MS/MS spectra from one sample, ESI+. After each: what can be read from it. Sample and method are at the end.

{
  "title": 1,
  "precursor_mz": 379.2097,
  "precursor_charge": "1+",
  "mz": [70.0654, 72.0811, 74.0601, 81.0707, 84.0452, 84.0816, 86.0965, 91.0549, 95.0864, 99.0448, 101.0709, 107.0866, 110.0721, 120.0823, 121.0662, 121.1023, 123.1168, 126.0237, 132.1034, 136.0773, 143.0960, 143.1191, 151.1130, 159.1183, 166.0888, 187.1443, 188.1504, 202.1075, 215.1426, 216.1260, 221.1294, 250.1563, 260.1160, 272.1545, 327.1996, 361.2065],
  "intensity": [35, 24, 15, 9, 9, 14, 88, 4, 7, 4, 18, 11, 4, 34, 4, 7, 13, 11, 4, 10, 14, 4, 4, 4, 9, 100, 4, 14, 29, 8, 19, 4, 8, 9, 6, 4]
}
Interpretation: Fragments with one fitting formula: 123.1168 C9H15+, 121.1023 C9H13+, 107.0866 C8H11+, 101.0709 C4H9N2O+, 95.0864 C7H11+, 86.0965 C5H12N+, 84.0816 C5H10N+, 84.0452 C4H6NO+, 81.0707 C6H9+, 74.0601 C3H8NO+, 72.0811 C4H10N+, 70.0654 C4H8N+. Retention time: 151 s.

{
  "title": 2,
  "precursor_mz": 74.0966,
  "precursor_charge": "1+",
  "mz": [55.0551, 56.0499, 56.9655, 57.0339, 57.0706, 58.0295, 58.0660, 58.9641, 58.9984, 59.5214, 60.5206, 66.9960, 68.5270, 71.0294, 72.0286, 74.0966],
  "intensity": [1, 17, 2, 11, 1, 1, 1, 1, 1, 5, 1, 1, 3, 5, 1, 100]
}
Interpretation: Best ion formula, uncertain: C4H12N+. Retention time: 152 s.

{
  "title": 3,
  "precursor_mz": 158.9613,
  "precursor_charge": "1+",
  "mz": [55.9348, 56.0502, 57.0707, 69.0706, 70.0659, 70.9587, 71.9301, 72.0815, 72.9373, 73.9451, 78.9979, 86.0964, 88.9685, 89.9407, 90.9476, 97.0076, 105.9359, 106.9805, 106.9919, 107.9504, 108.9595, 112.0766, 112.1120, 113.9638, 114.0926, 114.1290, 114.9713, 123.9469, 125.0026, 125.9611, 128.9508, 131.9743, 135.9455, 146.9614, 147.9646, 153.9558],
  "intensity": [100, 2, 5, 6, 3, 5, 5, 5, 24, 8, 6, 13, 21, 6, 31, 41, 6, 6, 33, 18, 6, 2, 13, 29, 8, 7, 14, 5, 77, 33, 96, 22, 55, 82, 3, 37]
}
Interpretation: Reads as inorganic or metal-containing ion. Confidence 0.80. Retention time: 152 s.

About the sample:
Sample origin: Mus musculus
Instrument: Q-Exactive
Preparation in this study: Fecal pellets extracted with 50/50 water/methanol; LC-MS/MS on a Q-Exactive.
Material: feces
Dose: 8 weeks
Medium: high-fat diet
Time: collection 7
Cage: 4
Treatment: room air control
Latitude and longitude as deposited: 32.84 N, 117.26 W
Setting: On counter
Extract: 50/50 water/methanol
Genotype: LDLR knockout
Data set: Mouse Fecal Metabolites
Accession: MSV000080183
